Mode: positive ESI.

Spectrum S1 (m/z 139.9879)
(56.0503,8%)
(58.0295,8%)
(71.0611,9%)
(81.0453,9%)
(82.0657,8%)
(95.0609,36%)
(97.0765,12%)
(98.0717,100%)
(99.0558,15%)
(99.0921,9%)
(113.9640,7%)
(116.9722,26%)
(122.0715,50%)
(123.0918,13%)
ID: Likely inorganic or metal-containing ion. This scan alone may not settle the call. (p = 0.78). Retention 478 s.

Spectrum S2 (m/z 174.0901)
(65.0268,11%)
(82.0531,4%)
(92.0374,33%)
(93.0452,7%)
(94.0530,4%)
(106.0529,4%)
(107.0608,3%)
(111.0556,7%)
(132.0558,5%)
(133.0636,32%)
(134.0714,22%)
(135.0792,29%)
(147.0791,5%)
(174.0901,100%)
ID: Precursor loses HCN to 147.0791. No confident formula. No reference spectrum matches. Retention 482 s.

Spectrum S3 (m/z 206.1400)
(73.0656,32%)
(97.0766,22%) = C5H9N2+
(112.0873,39%) = C5H10N3+ (loss of C5H6N2)
(115.9644,48%)
(122.0715,24%) = C6H8N3+ (loss of C4H8N2)
(124.0872,24%) = C6H10N3+ (loss of C4H6N2)
(137.0823,100%) = C6H9N4+ (loss of C4H7N)
(148.0872,31%) = C8H10N3+ (loss of C2H6N2)
(161.0826,30%) = C8H9N4+ (loss of C2H7N)
(164.0934,31%) = C7H10N5+ (loss of C3H6)
(165.1137,23%) = C8H13N4+ (loss of C2H3N)
(179.0933,27%)
(189.1138,34%) = C10H13N4+ (loss of NH3)
(206.1403,40%) = precursor
ID: Ion formula probably C10H16N5+. (p = 0.68). Retention 482 s.

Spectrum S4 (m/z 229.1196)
(81.0455,12%) = C4H5N2+
(106.0403,30%) = C5H4N3+
(118.9495,10%)
(122.0716,10%) = C6H8N3+
(136.0870,9%) = C7H10N3+ (loss of C4H3N3)
(147.0665,100%) = C7H7N4+ (loss of C4H6N2)
(148.0872,16%) = C8H10N3+ (loss of C3H3N3)
(149.0823,27%) = C7H9N4+ (loss of C4H4N2)
(165.9626,11%)
(187.0981,37%) = C10H11N4+ (loss of CH2N2)
(188.0937,36%) = C9H10N5+ (loss of C2H3N)
(188.1059,84%) = C10H12N4+•
(190.1086,13%)
(229.1193,30%) = precursor
ID: Ion formula probably C11H13N6+. (p = 0.57). Retention 486 s.

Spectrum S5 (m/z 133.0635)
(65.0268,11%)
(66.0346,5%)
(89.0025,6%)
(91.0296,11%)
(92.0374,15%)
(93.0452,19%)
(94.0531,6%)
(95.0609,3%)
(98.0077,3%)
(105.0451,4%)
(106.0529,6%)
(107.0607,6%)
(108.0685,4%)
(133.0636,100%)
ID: Precursor loses HCN to 106.0529. No confident formula. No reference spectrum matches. Retention 488 s.

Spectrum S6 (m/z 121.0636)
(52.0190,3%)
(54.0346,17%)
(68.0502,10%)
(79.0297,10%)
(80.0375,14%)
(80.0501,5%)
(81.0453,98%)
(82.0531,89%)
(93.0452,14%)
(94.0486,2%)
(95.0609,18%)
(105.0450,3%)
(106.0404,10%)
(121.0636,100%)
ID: No confident formula. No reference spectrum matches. Retention 488 s.

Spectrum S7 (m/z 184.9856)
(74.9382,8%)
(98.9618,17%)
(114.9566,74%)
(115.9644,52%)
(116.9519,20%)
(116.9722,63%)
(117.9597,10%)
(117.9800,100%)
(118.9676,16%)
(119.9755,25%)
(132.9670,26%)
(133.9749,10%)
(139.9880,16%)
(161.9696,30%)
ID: Likely inorganic or metal-containing ion. (p = 0.80). Retention 490 s.

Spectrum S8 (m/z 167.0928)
(59.0612,5%) = C2H7N2+
(69.0454,10%) = C3H5N2+ (loss of C4H6N2O)
(83.0609,5%) = C4H7N2+ (loss of C3H4N2O)
(109.0764,7%) = C6H9N2+ (loss of CH2N2O)
(124.0871,100%) = C6H10N3+ (loss of HNCO)
(125.0712,20%) = C6H9N2O+ (loss of CH2N2)
(125.0824,56%) = C5H9N4+ (loss of C2H2O)
(125.0900,18%)
(126.0780,4%)
(126.1028,6%)
(148.0868,9%)
(149.0822,4%) = C7H9N4+ (loss of H2O)
(150.1027,6%)
(167.0930,5%) = precursor
ID: Ion C7H11N4O+, likely [M+H]+ of C7H10N4O; structure open. (p = 0.86). Retention 492 s.
Candidates for C7H10N4O [M+H]+, with the chance of each: 6% N-(2-amino-6-methylpyrimidin-4-yl)acetamide, CC(=O)Nc1cc(C)nc(N)n1 | 5% CC(=O)Nc1nnc(C)c(C)n1 (in silico) | 89% other

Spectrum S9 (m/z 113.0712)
(59.0612,2%) = C2H7N2+ (loss of C3H2O)
(60.0452,2%)
(69.0454,47%) = C3H5N2+ (loss of C2H4O)
(70.0488,2%)
(70.0658,4%) = C4H8N+ (loss of HNCO)
(71.0611,2%)
(72.0815,4%)
(73.0768,1%)
(83.0610,8%) = C4H7N2+ (loss of CH2O)
(90.0013,1%)
(95.0609,1%)
(96.0813,5%)
(97.0764,2%)
(113.0713,100%) = precursor
ID: Ion C5H9N2O+, likely [M+H]+ of C5H8N2O; structure open. (p = 0.84). Retention 492 s.
Candidates for C5H8N2O [M+H]+, with the chance of each: 28% OCCn1ccnc1 | 72% other

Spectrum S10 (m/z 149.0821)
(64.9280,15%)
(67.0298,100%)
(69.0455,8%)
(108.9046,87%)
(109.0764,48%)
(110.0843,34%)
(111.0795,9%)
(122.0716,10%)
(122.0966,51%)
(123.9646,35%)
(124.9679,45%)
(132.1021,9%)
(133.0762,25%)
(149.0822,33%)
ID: Ion formula probably C7H9N4+. Some main peaks are unassigned, so the spectrum may be mixed. Retention 493 s.

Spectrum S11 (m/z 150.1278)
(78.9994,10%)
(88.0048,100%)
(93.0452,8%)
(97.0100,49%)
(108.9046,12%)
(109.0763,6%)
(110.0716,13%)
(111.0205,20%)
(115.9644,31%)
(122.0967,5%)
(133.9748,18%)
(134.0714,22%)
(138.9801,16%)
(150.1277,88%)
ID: Ion formula probably C10H16N+. This spectrum alone may not be enough to confirm it. Some main peaks are unassigned, so the spectrum may be mixed. Retention 494 s.

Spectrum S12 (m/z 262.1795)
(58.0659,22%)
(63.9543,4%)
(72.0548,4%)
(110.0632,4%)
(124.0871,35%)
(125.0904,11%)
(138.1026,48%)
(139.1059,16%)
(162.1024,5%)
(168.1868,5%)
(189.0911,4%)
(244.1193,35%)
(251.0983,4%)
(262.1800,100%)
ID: The ion is C16H24NO2+. This scan alone may not settle the call. Retention 494 s.

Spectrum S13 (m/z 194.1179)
(58.0659,17%) = C3H8N+
(89.0604,3%)
(91.8875,8%)
(93.0704,2%) = C7H9+
(107.0497,3%) = C7H7O+ (loss of C4H9NO)
(124.0872,3%)
(135.0441,49%) = C8H7O2+ (loss of C3H9N)
(135.1169,5%) = C10H15+ (loss of CHNO2)
(136.0475,3%)
(136.0871,11%)
(152.0819,3%)
(153.1136,3%)
(176.0820,5%)
(194.1176,100%) = precursor
ID: Ion formula probably C11H16NO2+. (p = 0.85). Retention 494 s.
Candidates for C11H16NO2 [M]+, with the chance of each: 26% (4-carboxyphenyl)methyl-trimethylazanium, C[N+](C)(C)Cc1ccc(C(=O)O)cc1 | 9% (3-carboxyphenyl)methyl-trimethylazanium, C[N+](C)(C)Cc1cccc(C(=O)O)c1 | 65% other

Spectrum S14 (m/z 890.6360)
(86.0970,14%) = C5H12N+
(91.8881,19%)
(146.9820,22%)
(184.0733,23%) = C9H12O4+•
(252.2685,11%) = C17H34N+
(264.2685,100%) = C18H34N+
(265.2717,18%)
(289.7422,6%)
(368.3617,6%)
(391.1273,6%) = C13H27O11S+
(450.2018,6%) = C16H36NO11S+
(533.0912,6%)
(763.9749,6%)
(805.1230,6%)
ID: Ion formula probably C48H92NO11S+. (p = 0.58). Retention 494 s.

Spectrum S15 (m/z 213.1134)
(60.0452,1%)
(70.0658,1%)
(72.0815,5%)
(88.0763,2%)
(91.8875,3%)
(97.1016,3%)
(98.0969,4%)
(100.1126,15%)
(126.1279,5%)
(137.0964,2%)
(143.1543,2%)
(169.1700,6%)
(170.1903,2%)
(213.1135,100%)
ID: Ion formula probably C12H13N4+. Another ion of the same compound would help confirm this. Retention 495 s.

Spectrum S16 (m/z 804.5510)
(57.0707,2%)
(60.0816,3%)
(67.0550,3%)
(69.0706,2%)
(71.0736,3%)
(71.0862,3%)
(81.0705,3%)
(86.0970,38%) = C5H12N+
(91.0547,2%)
(95.0860,4%)
(124.9999,6%)
(146.9818,45%) = C2H5NaO4P+
(184.0734,100%)
(185.0769,3%)
ID: Ion formula probably C44H80NNaO8P+. (p = 0.88). Retention 496 s.

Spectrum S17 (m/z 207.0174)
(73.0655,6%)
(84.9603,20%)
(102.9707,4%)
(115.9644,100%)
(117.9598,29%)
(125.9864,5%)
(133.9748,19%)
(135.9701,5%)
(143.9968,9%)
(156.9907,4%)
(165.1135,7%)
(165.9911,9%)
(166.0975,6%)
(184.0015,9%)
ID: Likely inorganic or metal-containing ion. This scan alone may not settle the call. (p = 0.78). Retention 497 s.

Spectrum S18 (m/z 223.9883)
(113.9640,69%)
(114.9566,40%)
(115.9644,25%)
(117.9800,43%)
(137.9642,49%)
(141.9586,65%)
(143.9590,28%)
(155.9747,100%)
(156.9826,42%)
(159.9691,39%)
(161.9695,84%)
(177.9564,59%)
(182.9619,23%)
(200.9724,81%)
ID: Likely inorganic or metal-containing ion. (p = 0.80). Retention 497 s.

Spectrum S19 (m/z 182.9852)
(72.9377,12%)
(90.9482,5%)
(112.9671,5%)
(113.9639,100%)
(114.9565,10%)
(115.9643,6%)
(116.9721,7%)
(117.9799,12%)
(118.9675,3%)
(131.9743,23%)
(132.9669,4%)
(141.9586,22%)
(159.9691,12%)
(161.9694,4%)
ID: Likely inorganic or metal-containing ion. (p = 0.80). Retention 499 s.

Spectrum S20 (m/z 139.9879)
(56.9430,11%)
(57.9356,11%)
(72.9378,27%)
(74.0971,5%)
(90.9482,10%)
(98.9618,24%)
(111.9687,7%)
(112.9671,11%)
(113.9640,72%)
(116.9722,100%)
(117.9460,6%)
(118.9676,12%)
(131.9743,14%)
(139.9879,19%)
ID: Likely inorganic or metal-containing ion. (p = 0.80). Retention 499 s.

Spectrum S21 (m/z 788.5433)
(55.0551,5%) = C4H7+
(57.0707,6%) = C4H9+
(67.0549,8%) = C5H7+
(69.0706,13%) = C5H9+
(81.0705,13%) = C6H9+
(83.0861,10%) = C6H11+
(86.0969,13%) = C5H12N+
(95.0860,16%) = C7H11+
(97.1017,8%) = C7H13+
(109.1016,8%) = C8H13+
(121.1013,7%) = C9H13+
(135.1169,6%) = C10H15+
(184.0734,100%) = C5H15NO4P+
(185.0767,10%)
ID: Probably PS 36:2, C42H78NO10P, as [M+H]+. (p = 0.81). Retention 500 s.

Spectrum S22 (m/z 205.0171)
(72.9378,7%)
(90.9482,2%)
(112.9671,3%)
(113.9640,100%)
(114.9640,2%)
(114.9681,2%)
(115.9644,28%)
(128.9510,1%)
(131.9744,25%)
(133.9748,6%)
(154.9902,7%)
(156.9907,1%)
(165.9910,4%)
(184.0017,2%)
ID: Likely inorganic or metal-containing ion. (p = 0.80). Retention 500 s.

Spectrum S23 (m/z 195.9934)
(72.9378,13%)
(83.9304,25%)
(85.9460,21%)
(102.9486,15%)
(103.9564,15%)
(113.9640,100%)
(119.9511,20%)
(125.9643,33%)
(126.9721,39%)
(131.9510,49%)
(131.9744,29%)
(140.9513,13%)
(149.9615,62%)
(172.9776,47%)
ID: Likely inorganic or metal-containing ion. (p = 0.80). Retention 501 s.

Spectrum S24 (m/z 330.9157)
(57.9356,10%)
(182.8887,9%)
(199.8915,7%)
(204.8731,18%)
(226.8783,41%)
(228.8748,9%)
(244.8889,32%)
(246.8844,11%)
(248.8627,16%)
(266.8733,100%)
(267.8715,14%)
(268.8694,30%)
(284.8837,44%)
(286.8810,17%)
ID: Likely inorganic or metal-containing ion. (p = 0.80). Retention 501 s.

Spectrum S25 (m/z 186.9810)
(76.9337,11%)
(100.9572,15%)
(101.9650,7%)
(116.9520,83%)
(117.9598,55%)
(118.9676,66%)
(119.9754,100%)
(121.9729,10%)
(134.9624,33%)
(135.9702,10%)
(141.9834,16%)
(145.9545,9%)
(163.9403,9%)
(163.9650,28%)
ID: Likely inorganic or metal-containing ion. (p = 0.80). Retention 501 s.

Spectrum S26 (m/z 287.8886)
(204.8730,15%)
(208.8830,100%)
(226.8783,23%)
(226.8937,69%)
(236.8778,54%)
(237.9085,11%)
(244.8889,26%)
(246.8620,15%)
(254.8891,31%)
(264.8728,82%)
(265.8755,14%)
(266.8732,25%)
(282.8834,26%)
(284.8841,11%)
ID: Likely inorganic or metal-containing ion. (p = 0.80). Retention 502 s.

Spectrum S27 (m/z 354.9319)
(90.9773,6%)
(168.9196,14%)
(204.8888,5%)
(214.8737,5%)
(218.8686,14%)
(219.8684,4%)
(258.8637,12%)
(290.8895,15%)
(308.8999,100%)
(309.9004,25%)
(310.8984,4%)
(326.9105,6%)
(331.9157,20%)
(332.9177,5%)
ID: Likely inorganic or metal-containing ion. (p = 0.80). Retention 502 s.

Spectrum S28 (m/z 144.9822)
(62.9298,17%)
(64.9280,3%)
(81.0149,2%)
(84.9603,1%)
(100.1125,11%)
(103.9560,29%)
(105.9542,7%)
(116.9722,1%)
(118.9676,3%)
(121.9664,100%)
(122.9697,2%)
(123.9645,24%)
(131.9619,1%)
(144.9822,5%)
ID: Likely inorganic or metal-containing ion. (p = 0.80). Retention 502 s.

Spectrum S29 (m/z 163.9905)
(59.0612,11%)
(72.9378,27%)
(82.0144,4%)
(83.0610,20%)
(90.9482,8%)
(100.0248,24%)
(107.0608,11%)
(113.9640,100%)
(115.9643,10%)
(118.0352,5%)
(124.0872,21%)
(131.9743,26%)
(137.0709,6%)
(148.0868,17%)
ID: Likely inorganic or metal-containing ion. (p = 0.80). Retention 502 s.

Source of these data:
Instrument: Q Exactive
Study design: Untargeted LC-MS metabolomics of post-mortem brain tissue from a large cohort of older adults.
Run type: blank
Title: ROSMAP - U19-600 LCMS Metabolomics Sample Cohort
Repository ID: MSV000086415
